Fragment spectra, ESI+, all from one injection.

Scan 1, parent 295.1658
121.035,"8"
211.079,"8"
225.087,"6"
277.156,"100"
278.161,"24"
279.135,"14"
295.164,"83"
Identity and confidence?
Best ion formula, uncertain: C15H23N2O4+. RT = 3.0 min.
Candidates for C15H22N2O4 [M+H]+, with the chance of each: 0.14 O=C1C=CC(O)C2C3CCC[N+]4([O-])CCCC(O)(CN12)C34; 0.86 other
Annotated peaks: 225.087: C10H13N2O4+ (loss of C5H10); 277.156: C15H21N2O3+ (loss of H2O); 279.135: C14H19N2O4+ (loss of CH4); 295.164: C15H23N2O4+ precursor

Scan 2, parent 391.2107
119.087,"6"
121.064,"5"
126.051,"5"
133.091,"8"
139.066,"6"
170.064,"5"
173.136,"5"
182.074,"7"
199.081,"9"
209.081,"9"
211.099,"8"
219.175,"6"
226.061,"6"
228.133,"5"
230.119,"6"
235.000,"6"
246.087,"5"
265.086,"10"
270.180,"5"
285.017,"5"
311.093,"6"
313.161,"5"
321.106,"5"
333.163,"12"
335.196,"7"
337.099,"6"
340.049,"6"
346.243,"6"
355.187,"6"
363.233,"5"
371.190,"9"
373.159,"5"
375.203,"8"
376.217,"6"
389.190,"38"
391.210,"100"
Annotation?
Best ion formula, uncertain: C20H32NaO6+. This scan alone may not settle the call. RT = 3.1 min

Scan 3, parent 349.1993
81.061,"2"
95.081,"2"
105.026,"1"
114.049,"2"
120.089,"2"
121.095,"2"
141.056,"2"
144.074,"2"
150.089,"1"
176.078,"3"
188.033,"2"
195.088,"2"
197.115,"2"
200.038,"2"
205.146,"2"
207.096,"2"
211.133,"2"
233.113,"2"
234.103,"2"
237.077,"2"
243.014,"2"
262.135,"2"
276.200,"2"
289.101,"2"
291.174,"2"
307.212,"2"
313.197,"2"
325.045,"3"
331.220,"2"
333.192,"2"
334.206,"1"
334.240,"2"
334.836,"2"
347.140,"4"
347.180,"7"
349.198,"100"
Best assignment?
The ion is C20H29O5+. This scan alone may not settle the call. RT = 3.1 min

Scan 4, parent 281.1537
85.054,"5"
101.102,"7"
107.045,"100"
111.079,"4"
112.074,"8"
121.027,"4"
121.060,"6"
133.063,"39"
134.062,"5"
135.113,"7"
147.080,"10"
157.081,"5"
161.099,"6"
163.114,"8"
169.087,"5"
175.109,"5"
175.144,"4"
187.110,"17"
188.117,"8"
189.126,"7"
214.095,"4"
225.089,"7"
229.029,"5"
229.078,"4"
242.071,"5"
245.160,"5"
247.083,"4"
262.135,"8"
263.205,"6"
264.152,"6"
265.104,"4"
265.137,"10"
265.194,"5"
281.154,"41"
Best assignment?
Best ion formula, uncertain: C19H21O2+. Some main peaks are unassigned, so the spectrum may be mixed. RT = 3.0 min

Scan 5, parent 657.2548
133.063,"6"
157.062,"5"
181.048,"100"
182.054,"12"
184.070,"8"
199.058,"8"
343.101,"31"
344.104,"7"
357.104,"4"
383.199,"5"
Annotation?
Ion C34H41O13+, likely [M+H]+ of C34H40O13; structure open. RT = 3.1 min.
Candidates for C34H40O13 [M+H]+, with the chance of each: 0.12 COc1cc(C(=O)OCC2OC(OC(CCc3ccc(O)cc3)CC(=O)CCc3ccc(O)cc3)C(O)C(O)C2O)cc(OC)c1O (in silico); 0.88 other
Annotated peaks: 133.063: C9H9O+; 181.048: C9H9O4+; 199.058: C9H11O5+; 343.101: C15H19O9+; 357.104: C12H21O12+; 383.199: C27H27O2+

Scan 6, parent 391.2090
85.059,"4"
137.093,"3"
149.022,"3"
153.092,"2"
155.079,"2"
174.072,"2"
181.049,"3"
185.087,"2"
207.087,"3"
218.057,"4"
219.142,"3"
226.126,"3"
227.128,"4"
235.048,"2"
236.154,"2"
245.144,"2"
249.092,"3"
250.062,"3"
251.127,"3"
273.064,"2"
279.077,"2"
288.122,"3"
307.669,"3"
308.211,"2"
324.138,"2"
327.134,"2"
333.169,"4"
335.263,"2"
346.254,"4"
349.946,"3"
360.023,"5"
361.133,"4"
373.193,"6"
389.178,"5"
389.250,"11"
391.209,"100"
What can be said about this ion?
Best ion formula, uncertain: C20H32NaO6+. This scan alone may not settle the call. RT = 3.1 min

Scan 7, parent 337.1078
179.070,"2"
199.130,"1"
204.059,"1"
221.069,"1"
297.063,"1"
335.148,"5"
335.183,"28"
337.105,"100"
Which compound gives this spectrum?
Best ion formula, uncertain: C18H18NaO5+. Another ion of the same compound would help confirm this. RT = 3.0 min

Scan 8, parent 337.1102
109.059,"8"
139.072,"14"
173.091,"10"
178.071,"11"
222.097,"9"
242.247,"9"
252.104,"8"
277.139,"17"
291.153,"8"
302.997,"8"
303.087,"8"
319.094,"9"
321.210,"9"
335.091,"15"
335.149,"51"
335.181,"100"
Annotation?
Best ion formula, uncertain: C20H17O5+. Possibly formed in the source. RT = 3.1 min

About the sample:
Organism: Homo sapiens
MS platform: maXis
Clinical group: healthy
Material: skin
Title: DrugMetabolism
Repository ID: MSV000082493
